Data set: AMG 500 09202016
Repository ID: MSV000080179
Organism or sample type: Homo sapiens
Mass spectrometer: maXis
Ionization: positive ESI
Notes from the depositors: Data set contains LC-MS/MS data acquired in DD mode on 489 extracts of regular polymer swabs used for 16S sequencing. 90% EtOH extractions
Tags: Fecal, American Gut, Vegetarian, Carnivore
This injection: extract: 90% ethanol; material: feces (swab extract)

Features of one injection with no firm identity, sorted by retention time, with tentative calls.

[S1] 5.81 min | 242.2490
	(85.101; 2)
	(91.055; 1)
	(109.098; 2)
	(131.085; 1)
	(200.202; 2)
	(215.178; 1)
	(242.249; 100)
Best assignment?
Best ion formula, uncertain: C15H32NO+. A better scan would help confirm this.

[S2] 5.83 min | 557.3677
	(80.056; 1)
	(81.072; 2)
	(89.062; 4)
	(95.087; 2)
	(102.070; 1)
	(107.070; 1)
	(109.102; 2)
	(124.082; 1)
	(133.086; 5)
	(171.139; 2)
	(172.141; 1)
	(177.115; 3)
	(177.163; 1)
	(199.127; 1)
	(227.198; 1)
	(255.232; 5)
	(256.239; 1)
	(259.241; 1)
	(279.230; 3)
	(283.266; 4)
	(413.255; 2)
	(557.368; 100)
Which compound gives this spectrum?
[M+Na]+ of C28H54O9; a weak lead is CCCCCCCCCCCCCCCC(=O)OCCOCCOCCOCCOCCOCC(=O)O or something close to it. A better scan would help confirm this.
Peak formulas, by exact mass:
557.368: C28H54NaO9+ precursor
413.255: C20H38NaO7+
279.230: C16H32NaO2+
255.232: C16H31O2+
171.139: C10H19O2+
133.086: C6H13O3+
109.102: C8H13+
107.070: C4H11O3+
Candidates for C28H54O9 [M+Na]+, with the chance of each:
CCCCCCCCCCCCCCCC(=O)OCCOCCOCCOCCOCCOCC(=O)O, p=0.69
not listed, p=0.31

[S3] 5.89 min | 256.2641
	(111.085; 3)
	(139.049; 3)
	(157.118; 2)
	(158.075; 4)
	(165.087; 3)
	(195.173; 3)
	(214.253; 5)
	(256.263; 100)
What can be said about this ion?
Best ion formula, uncertain: C16H34NO+. A better scan would help confirm this.

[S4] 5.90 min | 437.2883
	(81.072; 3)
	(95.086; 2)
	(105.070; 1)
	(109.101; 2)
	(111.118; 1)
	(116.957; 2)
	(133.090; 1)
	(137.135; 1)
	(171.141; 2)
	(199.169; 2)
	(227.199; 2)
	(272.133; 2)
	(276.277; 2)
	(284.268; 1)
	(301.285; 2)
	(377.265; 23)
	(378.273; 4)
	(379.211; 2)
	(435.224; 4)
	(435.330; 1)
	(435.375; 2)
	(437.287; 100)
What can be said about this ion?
Best ion formula, uncertain: C23H42NaO6+. A better scan would help confirm this.

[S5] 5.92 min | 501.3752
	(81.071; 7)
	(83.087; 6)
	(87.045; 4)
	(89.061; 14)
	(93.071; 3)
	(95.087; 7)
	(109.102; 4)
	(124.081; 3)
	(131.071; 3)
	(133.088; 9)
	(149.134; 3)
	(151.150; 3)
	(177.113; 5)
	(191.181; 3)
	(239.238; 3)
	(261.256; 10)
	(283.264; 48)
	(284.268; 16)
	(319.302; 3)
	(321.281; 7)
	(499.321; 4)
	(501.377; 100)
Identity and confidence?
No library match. No confident formula. By mass alone: 131.071 C6H11O3+, 109.102 C8H13+, 93.071 C7H9+, 89.061 C4H9O2+, 87.045 C4H7O2+, 83.087 C6H11+, 81.071 C6H9+. Possible markers: 89.061 (polyethylene glycol unit).

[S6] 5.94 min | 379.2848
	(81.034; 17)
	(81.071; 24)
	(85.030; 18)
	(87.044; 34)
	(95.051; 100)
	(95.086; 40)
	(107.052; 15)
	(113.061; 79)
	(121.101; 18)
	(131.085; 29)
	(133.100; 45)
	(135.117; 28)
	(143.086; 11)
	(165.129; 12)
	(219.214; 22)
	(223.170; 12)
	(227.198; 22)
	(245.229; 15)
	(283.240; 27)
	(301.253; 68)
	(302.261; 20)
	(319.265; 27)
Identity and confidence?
Likely formula C23H38O4 ([M+H]+, ion C23H39O4+).
Peak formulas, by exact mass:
319.265: C21H35O2+ (C2H4O2 lost)
302.261: C21H34O+•
301.253: C21H33O+ (C2H6O3 lost)
223.170: C14H23O2+
165.129: C11H17O+
143.086: C11H11+
135.117: C10H15+
121.101: C9H13+
113.061: C6H9O2+
95.086: C7H11+
87.044: C4H7O2+
81.071: C6H9+
81.034: C5H5O+
Candidates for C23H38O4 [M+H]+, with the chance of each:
Persenone A, CCCCCC=CCC=CCCCCCC=CC(=O)CC(O)COC(C)=O, p=0.51
not listed, p=0.49

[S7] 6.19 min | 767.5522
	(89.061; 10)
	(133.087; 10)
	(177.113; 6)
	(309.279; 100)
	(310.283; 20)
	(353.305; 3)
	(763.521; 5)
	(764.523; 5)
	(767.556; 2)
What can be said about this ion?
Best ion formula, uncertain: C40H79O13+.
Peak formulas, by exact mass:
767.556: C40H79O13+ precursor
309.279: C20H37O2+
177.113: C8H17O4+
133.087: C6H13O3+
89.061: C4H9O2+
Candidates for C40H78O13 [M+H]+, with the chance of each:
CCCCCCCCC=CCCCCCCCC(=O)OCCOCCOCCOCCOCCOCCOCCOCCOCCOCCOCCO (in silico), p=0.14
not listed, p=0.86

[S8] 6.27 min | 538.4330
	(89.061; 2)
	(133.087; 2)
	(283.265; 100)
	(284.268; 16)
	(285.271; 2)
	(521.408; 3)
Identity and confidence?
[M+NH4]+ of C28H56O8; probably CCCCCCCCCCCCCCCC(=O)OCCOCCOCCOCCOCCOCCO or a near isomer. Class: Fatty Acyls.
Peak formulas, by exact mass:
283.265: C18H35O2+
Candidates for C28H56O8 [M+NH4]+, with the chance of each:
CCCCCCCCCCCCCCCC(=O)OCCOCCOCCOCCOCCOCCO, p=0.72
not listed, p=0.28
